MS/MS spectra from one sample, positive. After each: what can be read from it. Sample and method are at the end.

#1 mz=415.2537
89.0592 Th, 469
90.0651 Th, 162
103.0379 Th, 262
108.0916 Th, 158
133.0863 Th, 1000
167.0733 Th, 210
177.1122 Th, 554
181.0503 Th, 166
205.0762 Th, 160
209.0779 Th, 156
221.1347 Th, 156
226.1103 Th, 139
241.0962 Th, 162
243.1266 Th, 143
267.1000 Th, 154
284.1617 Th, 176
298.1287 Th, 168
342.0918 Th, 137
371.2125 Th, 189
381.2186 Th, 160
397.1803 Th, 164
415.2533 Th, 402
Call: The ion is C18H39O10+. A better scan would help confirm this. Elutes at 2.8 min.

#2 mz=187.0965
85.0338 Th, 99
86.0598 Th, 93
95.0527 Th, 110
95.0846 Th, 221 C7H11+
96.0906 Th, 104
97.0674 Th, 92
111.0799 Th, 141 C7H11O+
123.0799 Th, 1000 C8H11O+
124.1158 Th, 88
127.0745 Th, 121 C7H11O2+
133.0654 Th, 107 C9H9O+
135.0795 Th, 95
139.0631 Th, 89
141.0903 Th, 318 C8H13O2+
151.0749 Th, 241 C9H11O2+
153.0980 Th, 88
166.0684 Th, 114
169.0857 Th, 734 C9H13O3+
170.0888 Th, 148
170.1168 Th, 86
179.0867 Th, 106
187.0949 Th, 380 precursor
Call: Ion C9H15O4+, likely [M+H]+ of C9H14O4; structure open. (p = 0.77). Elutes at 2.9 min.

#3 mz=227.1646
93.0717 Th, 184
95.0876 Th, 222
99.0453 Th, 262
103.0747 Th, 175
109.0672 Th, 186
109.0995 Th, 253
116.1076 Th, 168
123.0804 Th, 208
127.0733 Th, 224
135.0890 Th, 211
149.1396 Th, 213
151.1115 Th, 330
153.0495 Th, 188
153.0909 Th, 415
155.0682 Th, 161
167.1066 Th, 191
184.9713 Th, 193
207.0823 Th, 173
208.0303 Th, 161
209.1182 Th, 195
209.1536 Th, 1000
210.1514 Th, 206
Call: The ion is C13H23O3+. Much of the strong signal is not assigned to this ion. Elutes at 2.9 min.

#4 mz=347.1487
147.0433 Th, 111 C9H7O2+
153.0534 Th, 197 C8H9O3+
155.1051 Th, 141
167.0706 Th, 132 C9H11O3+
175.0756 Th, 165 C11H11O2+
185.0837 Th, 112
193.0878 Th, 124
211.0749 Th, 1000 C14H11O2+
212.0799 Th, 169
225.0903 Th, 239 C15H13O2+
249.0894 Th, 111 C17H13O2+
250.1019 Th, 228
251.1067 Th, 189 C17H15O2+
252.1074 Th, 111
253.0856 Th, 271 C16H13O3+
275.1079 Th, 265 C19H15O2+
293.1171 Th, 278 C19H17O3+
297.0800 Th, 131
303.1233 Th, 138 C17H19O5+
311.1257 Th, 381 C19H19O4+
312.1276 Th, 111
329.1347 Th, 177
Call: Tentative composition C19H23O6+. (p = 0.81). Elutes at 2.9 min.

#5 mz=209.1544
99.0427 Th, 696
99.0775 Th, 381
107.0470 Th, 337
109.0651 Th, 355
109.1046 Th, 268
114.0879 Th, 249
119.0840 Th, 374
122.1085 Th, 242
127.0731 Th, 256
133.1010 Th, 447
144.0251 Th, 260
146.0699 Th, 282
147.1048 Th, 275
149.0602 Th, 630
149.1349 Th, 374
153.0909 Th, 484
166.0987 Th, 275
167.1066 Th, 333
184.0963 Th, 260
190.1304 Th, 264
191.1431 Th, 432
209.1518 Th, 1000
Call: The ion is C13H21O2+. Elutes at 3.0 min.

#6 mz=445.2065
103.0378 Th, 50 C4H7O3+
105.0699 Th, 45 C8H9+
119.0849 Th, 41 C9H11+
133.0867 Th, 42 C6H13O3+
145.0985 Th, 40
159.0775 Th, 52
159.1150 Th, 47
161.0935 Th, 50
175.0762 Th, 38
187.1112 Th, 50 C13H15O+
189.0893 Th, 55
193.0845 Th, 138 C11H13O3+
194.0939 Th, 38
199.1119 Th, 57 C14H15O+
205.1274 Th, 40
225.1070 Th, 38
229.1276 Th, 41
235.1319 Th, 48 C14H19O3+
247.1318 Th, 170 C15H19O3+
265.1443 Th, 1000 C15H21O4+
266.1474 Th, 139
443.3395 Th, 51
Call: [M+H]+ of C21H32O10; a weak lead is dihydrophaseic acid 4-O-glucoside, CC(C=CC1(O)C2(C)COC1(C)CC(OC1OC(CO)C(O)C(O)C1O)C2)=CC(=O)O or something close to it. Likely class: Prenol lipids. (p = 0.68). Elutes at 3.0 min.
Structure candidates for C21H32O10 [M+H]+, most likely first: dihydrophaseic acid 4-O-glucoside, CC(C=CC1(O)C2(C)COC1(C)CC(OC1OC(CO)C(O)C(O)C1O)C2)=CC(=O)O (68%) | CC1C2(OC3OC(CO)C(O)C(O)C3O)CC34CC(=O)OC3(CC(O)C4C)C1(C)CO2 (9%) | not listed (23%)

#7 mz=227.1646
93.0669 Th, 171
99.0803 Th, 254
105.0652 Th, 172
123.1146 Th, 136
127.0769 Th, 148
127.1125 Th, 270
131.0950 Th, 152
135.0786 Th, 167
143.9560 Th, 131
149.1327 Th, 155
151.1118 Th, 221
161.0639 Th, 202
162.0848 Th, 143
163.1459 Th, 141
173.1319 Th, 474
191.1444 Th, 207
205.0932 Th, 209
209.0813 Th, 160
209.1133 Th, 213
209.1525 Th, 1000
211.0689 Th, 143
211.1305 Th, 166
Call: The ion is C13H23O3+. Elutes at 3.0 min.

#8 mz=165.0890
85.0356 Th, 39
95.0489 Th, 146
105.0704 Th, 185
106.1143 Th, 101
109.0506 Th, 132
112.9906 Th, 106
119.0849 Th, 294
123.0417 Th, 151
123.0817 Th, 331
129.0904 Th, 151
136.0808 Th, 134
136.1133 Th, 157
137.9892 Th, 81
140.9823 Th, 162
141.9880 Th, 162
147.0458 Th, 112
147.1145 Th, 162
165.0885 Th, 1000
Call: The ion is C8H14NaO2+. Another ion of the same compound would help confirm this. Elutes at 3.0 min.

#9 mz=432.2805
87.0438 Th, 59 C4H7O2+
89.0598 Th, 184 C4H9O2+ from *CCOCCO
133.0861 Th, 328 C6H13O3+ from *CCOCCOCCO
152.0723 Th, 48
167.0692 Th, 48 C9H11O3+
177.1120 Th, 256 C8H17O4+ from *CCOCCOCCOCCO
181.0518 Th, 77
196.1266 Th, 48
210.0108 Th, 56
221.1400 Th, 46
225.1100 Th, 68
229.0885 Th, 48
263.1250 Th, 47
266.1651 Th, 51
267.1511 Th, 49
341.2355 Th, 55
371.2263 Th, 49 C16H35O9+ from *OCCOCCOCCOCCOCCOCCOCCOCCO
415.2529 Th, 1000 C18H39O10+
416.2547 Th, 319
417.2564 Th, 53
430.2169 Th, 61
432.2795 Th, 626 precursor
Call: Likely Nonaethylene glycol, OCCOCCOCCOCCOCCOCCOCCOCCOCCO (C18H38O10, [M+NH4]+). Likely class: Organooxygen compounds. (p = 0.81). Elutes at 3.1 min.
Structure candidates for C18H38O10 [M+NH4]+, most likely first: Nonaethylene glycol, OCCOCCOCCOCCOCCOCCOCCOCCOCCO (81%) | not listed (19%)

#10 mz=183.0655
95.0488 Th, 171 C6H7O+
99.0262 Th, 39
100.9285 Th, 30
121.1023 Th, 81
122.1042 Th, 52
123.0441 Th, 858 C7H7O2+
123.0797 Th, 49
124.0465 Th, 65
125.0234 Th, 33
140.0214 Th, 30
140.0469 Th, 202 C7H8O3+•
140.1084 Th, 33
141.0489 Th, 56
155.0701 Th, 501 C8H11O3+
155.1072 Th, 35
156.0733 Th, 95
165.0545 Th, 51 C9H9O3+
165.0924 Th, 49
166.1239 Th, 33
167.0013 Th, 35
167.9687 Th, 32
183.0651 Th, 1000 precursor
Call: Tentatively Syringaldehyde, COc1cc(C=O)cc(OC)c1O (C9H10O4, [M+H]+). Likely class: Phenols. (p = 0.68). Elutes at 3.1 min.
Structure candidates for C9H10O4 [M+H]+, most likely first: Syringaldehyde, COc1cc(C=O)cc(OC)c1O (68%) | not listed (32%)

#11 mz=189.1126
83.0859 Th, 32
97.1007 Th, 172 C7H13+
99.0808 Th, 40 C6H11O+
101.0958 Th, 72 C6H13O+
107.0853 Th, 56 C8H11+
125.0960 Th, 436 C8H13O+
126.0985 Th, 30
135.0798 Th, 30
143.1066 Th, 33 C8H15O2+
153.0907 Th, 55 C9H13O2+
171.1020 Th, 795 C9H15O3+
172.1057 Th, 103
189.1125 Th, 1000 precursor
Call: Tentatively Azelaic acid, O=C(O)CCCCCCCC(=O)O (C9H16O4, [M+H]+). Likely class: Fatty Acyls. (p = 0.69). Elutes at 3.4 min.
Structure candidates for C9H16O4 [M+H]+, most likely first: Azelaic acid, O=C(O)CCCCCCCC(=O)O (69%) | not listed (31%)

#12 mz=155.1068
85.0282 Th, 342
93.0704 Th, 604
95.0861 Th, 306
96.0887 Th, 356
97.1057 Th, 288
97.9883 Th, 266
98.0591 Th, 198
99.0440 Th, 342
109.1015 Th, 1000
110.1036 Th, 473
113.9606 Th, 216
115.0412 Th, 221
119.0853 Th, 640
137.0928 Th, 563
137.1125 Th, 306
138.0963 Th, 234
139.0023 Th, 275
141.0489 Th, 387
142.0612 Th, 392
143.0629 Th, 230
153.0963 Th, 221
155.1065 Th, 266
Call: The ion is C9H15O2+. Elutes at 3.6 min.

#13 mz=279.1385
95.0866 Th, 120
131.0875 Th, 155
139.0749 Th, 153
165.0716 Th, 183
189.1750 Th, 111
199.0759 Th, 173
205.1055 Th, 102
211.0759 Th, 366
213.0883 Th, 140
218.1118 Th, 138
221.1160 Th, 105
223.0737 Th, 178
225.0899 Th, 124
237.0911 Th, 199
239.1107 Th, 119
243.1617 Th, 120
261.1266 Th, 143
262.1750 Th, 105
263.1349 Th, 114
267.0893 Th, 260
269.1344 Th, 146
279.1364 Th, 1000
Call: Tentative composition C19H19O2+. Elutes at 3.6 min.

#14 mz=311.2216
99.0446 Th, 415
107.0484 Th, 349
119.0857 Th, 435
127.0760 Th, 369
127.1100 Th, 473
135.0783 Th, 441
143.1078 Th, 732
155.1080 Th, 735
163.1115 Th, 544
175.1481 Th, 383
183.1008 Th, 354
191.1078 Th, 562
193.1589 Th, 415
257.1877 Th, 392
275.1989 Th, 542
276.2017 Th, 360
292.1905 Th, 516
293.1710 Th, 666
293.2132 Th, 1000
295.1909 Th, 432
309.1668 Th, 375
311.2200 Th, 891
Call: Tentative composition C18H31O4+. Elutes at 3.7 min.

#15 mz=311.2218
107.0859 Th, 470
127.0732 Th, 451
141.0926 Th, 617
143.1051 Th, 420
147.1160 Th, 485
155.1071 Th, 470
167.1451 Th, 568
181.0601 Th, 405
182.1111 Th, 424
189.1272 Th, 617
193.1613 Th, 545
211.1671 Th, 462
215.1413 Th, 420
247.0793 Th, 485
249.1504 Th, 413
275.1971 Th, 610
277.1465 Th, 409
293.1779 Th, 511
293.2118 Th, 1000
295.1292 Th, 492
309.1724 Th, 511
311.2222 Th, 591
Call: Tentative composition C18H31O4+. Elutes at 3.7 min.

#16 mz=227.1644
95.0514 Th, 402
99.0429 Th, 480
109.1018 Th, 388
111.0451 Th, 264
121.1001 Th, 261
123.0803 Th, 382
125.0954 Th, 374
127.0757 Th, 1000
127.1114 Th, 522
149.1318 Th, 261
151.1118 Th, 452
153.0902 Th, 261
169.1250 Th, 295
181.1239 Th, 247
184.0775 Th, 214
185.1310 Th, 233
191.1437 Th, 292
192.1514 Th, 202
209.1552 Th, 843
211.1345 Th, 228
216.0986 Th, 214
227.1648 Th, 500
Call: Ion C13H23O3+, likely [M+H]+ of C13H22O3; structure open. Elutes at 3.7 min.

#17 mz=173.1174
79.0528 Th, 57
83.0510 Th, 73
85.0287 Th, 70 C4H5O2+
93.0690 Th, 116 C7H9+
94.0708 Th, 56
95.0849 Th, 562 C7H11+
96.0862 Th, 93
97.1008 Th, 60 C7H13+
99.0460 Th, 55
99.0816 Th, 88 C6H11O+
101.0604 Th, 61 C5H9O2+
109.0657 Th, 69 C7H9O+
109.1003 Th, 260 C8H13+
110.1081 Th, 54
113.0962 Th, 483 C7H13O+
119.0864 Th, 82 C9H11+
137.0960 Th, 291 C9H13O+
151.0601 Th, 77
154.1362 Th, 67
155.1062 Th, 1000 C9H15O2+
156.1105 Th, 167
173.1169 Th, 132 precursor
Call: Ion C9H17O3+, likely [M+H]+ of C9H16O3; structure open. (p = 0.79). Elutes at 3.8 min.

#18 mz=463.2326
89.0598 Th, 389 C4H9O2+
107.0489 Th, 697 C7H7O+
108.0521 Th, 312
131.0481 Th, 366 C9H7O+
133.0848 Th, 464 C6H13O3+
171.0792 Th, 362 C12H11O+
173.0594 Th, 543 C11H9O2+
177.0914 Th, 295 C11H13O2+
177.1126 Th, 310 C8H17O4+
187.1104 Th, 289 C13H15O+
211.0769 Th, 559 C14H11O2+
225.0891 Th, 353 C15H13O2+
281.1537 Th, 1000 C19H21O2+
283.1689 Th, 848 C19H23O2+
307.1709 Th, 668
319.1656 Th, 318
331.1767 Th, 308 C16H27O7+
349.1795 Th, 848 C23H25O3+
373.1773 Th, 279 C25H25O3+
447.2551 Th, 312
461.2504 Th, 406
463.2270 Th, 322 precursor
Call: Likely OCC1OC(OC(CCCCc2ccc(O)cc2)CCc2ccc(O)cc2)C(O)C(O)C1O or a close isomer (C25H34O8, [M+H]+). (p = 0.73). Elutes at 3.9 min.

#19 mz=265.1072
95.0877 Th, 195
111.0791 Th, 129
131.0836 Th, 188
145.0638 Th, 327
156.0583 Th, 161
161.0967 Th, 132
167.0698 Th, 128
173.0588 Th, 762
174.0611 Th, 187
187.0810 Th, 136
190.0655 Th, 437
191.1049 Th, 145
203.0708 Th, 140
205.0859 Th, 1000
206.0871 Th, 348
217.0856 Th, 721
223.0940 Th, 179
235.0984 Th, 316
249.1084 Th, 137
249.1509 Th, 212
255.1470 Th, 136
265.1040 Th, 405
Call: Tentative composition C14H17O5+. Elutes at 3.9 min.

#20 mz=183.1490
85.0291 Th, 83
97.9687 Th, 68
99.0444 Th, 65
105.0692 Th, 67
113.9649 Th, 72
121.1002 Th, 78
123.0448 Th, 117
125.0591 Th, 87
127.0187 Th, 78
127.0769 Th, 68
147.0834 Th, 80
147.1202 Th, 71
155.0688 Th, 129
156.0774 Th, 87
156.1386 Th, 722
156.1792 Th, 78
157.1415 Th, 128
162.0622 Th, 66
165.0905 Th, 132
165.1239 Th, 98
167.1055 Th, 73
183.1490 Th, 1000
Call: Tentative composition C10H19N2O+. A better scan would help confirm this. Elutes at 4.0 min.

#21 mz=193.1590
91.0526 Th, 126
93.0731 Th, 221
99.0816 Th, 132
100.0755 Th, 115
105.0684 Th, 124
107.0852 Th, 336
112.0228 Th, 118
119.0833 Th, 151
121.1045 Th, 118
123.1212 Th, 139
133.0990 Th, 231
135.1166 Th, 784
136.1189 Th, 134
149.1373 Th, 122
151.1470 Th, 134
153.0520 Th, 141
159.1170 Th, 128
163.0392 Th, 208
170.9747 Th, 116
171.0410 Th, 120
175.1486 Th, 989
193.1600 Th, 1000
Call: The ion is C13H21O+. Elutes at 4.2 min.

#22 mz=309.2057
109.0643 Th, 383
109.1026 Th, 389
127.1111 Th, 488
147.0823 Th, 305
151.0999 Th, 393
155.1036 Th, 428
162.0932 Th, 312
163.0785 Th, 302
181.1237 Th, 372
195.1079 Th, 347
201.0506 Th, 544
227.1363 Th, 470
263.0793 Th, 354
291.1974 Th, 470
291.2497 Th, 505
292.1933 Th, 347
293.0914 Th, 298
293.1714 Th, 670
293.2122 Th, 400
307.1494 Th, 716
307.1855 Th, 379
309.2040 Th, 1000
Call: Tentative composition C18H29O4+. A better scan would help confirm this. Much of the strong signal is not assigned to this ion. Elutes at 4.2 min.

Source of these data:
Source given for the study: environmental samples
Instrument: maXis
Run details: setting: houses along an urbanization gradient, Amazon; material: house surface swab
Dataset: Amazon urbanization - housing analysis
